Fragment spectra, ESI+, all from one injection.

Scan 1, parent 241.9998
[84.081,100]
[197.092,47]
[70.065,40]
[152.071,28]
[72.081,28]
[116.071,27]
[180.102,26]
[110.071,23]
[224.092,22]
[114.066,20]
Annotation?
Reads as inorganic or metal-containing ion. This scan alone may not settle the call. Confidence 0.76. Retention 15 s.

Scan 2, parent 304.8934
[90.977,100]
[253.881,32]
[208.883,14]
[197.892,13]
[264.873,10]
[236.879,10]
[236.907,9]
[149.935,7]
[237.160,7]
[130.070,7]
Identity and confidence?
Reads as inorganic or metal-containing ion. Confidence 0.80. Retention 7 s.

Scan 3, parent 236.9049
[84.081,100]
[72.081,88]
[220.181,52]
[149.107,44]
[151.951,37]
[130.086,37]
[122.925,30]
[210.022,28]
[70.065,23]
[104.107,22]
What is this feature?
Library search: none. No formula scored well. Retention 14 s.

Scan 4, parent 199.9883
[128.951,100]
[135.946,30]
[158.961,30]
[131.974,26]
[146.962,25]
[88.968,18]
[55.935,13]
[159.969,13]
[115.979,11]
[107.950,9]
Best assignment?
Reads as inorganic or metal-containing ion. Confidence 0.80. Retention 6 s.

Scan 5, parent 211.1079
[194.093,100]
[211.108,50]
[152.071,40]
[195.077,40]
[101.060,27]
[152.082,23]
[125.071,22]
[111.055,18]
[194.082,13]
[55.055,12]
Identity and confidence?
Ion formula probably C10H15N2O3+. Confidence 0.59. Retention 25 s.
Assigned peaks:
- 55.055 C4H7+
- 101.060 C5H9O2+
- 111.055 C5H7N2O+
- 125.071 C6H9N2O+ loss of C4H6O2
- 152.071 C8H10NO2+ loss of C2H5NO
- 194.082 C10H12NO3+ loss of NH3
- 195.077 C9H11N2O3+ loss of CH4
- 211.108 C10H15N2O3+ precursor

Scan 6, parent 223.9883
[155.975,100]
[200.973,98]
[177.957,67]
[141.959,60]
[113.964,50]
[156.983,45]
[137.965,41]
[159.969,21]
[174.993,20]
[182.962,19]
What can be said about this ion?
Reads as inorganic or metal-containing ion. Confidence 0.80. Retention 5 s.

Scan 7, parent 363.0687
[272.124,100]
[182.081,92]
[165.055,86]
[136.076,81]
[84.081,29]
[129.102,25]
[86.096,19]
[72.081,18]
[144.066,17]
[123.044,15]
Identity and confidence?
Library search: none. No formula scored well. Small ions: 144.066 C6H10NO3+, 136.076 C8H10NO+, 129.102 C6H13N2O+, 123.044 C7H7O2+, 86.096 C5H12N+, 84.081 C5H10N+, 72.081 C4H10N+. Retention 20 s.

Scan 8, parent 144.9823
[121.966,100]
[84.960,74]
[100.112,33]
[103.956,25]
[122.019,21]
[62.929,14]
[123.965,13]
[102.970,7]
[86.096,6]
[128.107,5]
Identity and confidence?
Reads as inorganic or metal-containing ion. Confidence 0.80. Retention 4 s.

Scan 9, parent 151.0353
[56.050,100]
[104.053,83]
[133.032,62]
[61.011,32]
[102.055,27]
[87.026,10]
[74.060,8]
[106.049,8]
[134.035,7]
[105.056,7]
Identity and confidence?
Likely magnesium adduct ion: MgC5H7N2O2+. This scan alone may not settle the call. Confidence 0.77. Retention 19 s.

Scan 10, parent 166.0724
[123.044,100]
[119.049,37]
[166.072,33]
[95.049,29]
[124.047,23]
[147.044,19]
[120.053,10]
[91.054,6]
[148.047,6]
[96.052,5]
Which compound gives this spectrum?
Ion formula probably C6H8N5O+. Retention 20 s.

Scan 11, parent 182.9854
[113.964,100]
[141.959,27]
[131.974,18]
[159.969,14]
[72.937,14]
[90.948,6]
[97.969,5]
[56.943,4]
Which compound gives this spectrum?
Reads as inorganic or metal-containing ion. Confidence 0.80. Retention 3 s.

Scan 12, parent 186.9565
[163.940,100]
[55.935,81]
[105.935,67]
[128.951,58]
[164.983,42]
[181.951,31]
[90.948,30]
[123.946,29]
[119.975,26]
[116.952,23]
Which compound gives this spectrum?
Reads as inorganic or metal-containing ion. Confidence 0.80. Retention 7 s.

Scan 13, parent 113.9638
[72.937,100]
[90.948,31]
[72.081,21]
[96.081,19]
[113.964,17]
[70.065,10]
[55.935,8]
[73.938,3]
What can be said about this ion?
Likely iron adduct ion: FeC2H4NO+. Confidence 0.97. Retention 4 s.

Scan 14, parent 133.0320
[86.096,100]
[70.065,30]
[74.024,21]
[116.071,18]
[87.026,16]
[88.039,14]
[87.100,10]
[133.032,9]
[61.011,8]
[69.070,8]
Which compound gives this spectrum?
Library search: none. No formula scored well. Neutral losses: CH2O2 to 87.026. Small ions: 69.070 C5H9+. Retention 18 s.

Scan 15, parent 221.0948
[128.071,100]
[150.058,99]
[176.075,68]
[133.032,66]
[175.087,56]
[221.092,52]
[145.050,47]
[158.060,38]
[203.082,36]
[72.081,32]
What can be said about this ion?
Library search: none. Formula candidates: C8H17N2O3S+, score 0.74. Top candidate: [M+H]+ of C8H16N2O3S. Under C8H17N2O3S+: fragment formulas: 176.075 C7H14NO2S+, 150.058 C5H12NO2S+, 133.032 C5H9O2S+, 128.071 C6H10NO2+, 72.081 C4H10N+. Neutral losses: CH3NO to 176.075. Retention 24 s.

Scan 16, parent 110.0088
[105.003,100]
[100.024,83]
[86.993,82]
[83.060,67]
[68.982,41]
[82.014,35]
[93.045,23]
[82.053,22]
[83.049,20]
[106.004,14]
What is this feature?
Likely magnesium adduct ion: MgC3H4NO2+. Confidence 0.80. Retention 15 s.

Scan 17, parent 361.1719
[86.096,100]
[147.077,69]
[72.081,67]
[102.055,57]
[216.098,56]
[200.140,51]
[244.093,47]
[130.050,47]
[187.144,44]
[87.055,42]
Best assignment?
Ion C14H25N4O7+, likely [M+H]+ of C14H24N4O7; structure open. Confidence 0.97. Retention 25 s.
Possible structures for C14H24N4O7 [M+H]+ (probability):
- Glu-Val-Asn, CC(C)C(NC(=O)C(N)CCC(=O)O)C(=O)NC(CC(N)=O)C(=O)O: 9%
- Glu-Asn-Val, CC(C)C(NC(=O)C(CC(N)=O)NC(=O)C(N)CCC(=O)O)C(=O)O: 3%
- not listed: 88%
Assigned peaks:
- 72.081 C4H10N+
- 86.096 C5H12N+
- 87.055 C3H7N2O+
- 102.055 C4H8NO2+
- 130.050 C5H8NO3+
- 147.077 C5H11N2O3+
- 187.144 C9H19N2O2+
- 200.140 C9H18N3O2+
- 216.098 C8H14N3O4+
- 244.093 C9H14N3O5+

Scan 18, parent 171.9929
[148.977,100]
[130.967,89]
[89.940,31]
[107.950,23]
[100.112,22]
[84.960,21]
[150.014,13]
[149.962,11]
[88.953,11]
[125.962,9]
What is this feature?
Reads as inorganic or metal-containing ion. Confidence 0.80. Retention 9 s.

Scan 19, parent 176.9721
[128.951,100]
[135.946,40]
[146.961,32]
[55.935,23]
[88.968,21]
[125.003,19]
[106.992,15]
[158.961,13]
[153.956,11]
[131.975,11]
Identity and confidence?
Reads as inorganic or metal-containing ion. Confidence 0.80. Retention 5 s.

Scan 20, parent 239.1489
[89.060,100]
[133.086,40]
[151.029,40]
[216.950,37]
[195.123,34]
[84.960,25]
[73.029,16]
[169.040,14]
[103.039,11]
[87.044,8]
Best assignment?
Tentatively pentaethylene glycol, OCCOCCOCCOCCOCCO or a related isomer (C10H22O6, [M+H]+). Confidence 0.56. Retention 3 s.
Possible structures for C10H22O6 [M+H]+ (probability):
- pentaethylene glycol, OCCOCCOCCOCCOCCO: 45%
- not listed: 55%
Assigned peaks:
- 73.029 C3H5O2+
- 87.044 C4H7O2+
- 89.060 C4H9O2+
- 103.039 C4H7O3+
- 133.086 C6H13O3+
- 195.123 C8H19O5+ loss of C2H4O

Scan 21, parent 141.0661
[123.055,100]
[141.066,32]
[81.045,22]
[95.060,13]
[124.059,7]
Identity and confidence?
Tentatively imidazole propionate, O=C(O)CCc1c[nH]cn1 (C6H8N2O2, [M+H]+). Likely class: Azoles. Confidence 0.53. Retention 17 s.
Possible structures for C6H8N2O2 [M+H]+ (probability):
- imidazole propionate, O=C(O)CCc1c[nH]cn1: 53%
- 2-(1,2-dihydropyrazin-2-yl)acetic acid, O=C(O)CC1C=NC=CN1: 5%
- not listed: 42%
Assigned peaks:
- 81.045 C4H5N2+ loss of C2H4O2
- 95.060 C5H7N2+ loss of CH2O2
- 123.055 C6H7N2O+ loss of H2O
- 141.066 C6H9N2O2+ precursor

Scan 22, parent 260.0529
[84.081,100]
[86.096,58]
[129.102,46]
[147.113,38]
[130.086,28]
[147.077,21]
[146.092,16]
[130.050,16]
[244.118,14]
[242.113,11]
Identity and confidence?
Ion formula probably C8H15KNO6+. This ion alone may not settle the call. Confidence 0.71. Retention 16 s.
Assigned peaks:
- 84.081 C5H10N+
- 86.096 C5H12N+
- 130.050 C5H8NO3+
- 130.086 C6H12NO2+

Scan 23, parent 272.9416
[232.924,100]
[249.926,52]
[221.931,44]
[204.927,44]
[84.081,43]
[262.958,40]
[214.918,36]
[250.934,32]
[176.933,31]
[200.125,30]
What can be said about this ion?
Reads as inorganic or metal-containing ion. Confidence 0.80. Retention 12 s.

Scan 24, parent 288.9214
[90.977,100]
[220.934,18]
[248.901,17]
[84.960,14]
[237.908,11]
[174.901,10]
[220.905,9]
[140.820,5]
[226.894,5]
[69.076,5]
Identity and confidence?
Reads as inorganic or metal-containing ion. Confidence 0.80. Retention 5 s.

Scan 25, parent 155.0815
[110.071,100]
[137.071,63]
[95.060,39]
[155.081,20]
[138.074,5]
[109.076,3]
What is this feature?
Ion C7H11N2O2+, likely [M+H]+ of C7H10N2O2; structure open. Confidence 0.98. Retention 16 s.
Possible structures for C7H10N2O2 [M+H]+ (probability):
- 3-(1-methylimidazol-4-yl)propanoic acid, Cn1cnc(CCC(=O)O)c1: 13%
- not listed: 87%
Assigned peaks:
- 95.060 C5H7N2+ loss of C2H4O2
- 137.071 C7H9N2O+ loss of H2O
- 155.081 C7H11N2O2+ precursor

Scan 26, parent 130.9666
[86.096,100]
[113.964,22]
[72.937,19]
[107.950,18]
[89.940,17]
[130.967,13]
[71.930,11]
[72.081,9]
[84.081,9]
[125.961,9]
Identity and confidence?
Likely iron adduct ion: FeC2H5NO2+. Confidence 0.97. Retention 4 s.

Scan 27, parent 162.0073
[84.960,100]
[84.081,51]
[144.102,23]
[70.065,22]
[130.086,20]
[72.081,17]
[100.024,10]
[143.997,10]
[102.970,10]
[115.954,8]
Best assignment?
Reads as inorganic or metal-containing ion. This scan alone may not settle the call. Confidence 0.78. Retention 12 s.

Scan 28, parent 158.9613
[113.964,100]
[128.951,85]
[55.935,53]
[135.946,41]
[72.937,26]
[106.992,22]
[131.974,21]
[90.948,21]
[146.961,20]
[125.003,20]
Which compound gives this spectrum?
Reads as inorganic or metal-containing ion. Confidence 0.80. Retention 3 s.

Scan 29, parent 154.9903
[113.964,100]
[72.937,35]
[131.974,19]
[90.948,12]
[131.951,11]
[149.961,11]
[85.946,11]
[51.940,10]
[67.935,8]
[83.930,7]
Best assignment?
Reads as inorganic or metal-containing ion. Confidence 0.80. Retention 7 s.

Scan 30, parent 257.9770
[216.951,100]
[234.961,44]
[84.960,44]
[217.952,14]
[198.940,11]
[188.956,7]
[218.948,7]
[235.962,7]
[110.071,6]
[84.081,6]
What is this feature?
Reads as inorganic or metal-containing ion. Confidence 0.80. Retention 13 s.

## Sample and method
Organism or sample type: Homo sapiens
Acquired on: Q Exactive
Preparation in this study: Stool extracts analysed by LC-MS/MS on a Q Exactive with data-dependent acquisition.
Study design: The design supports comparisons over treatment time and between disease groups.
Time: week 4
Clinical group: Crohn's disease
Material: feces
Data set: Untargeted Metabolomics Samples UCSD
MassIVE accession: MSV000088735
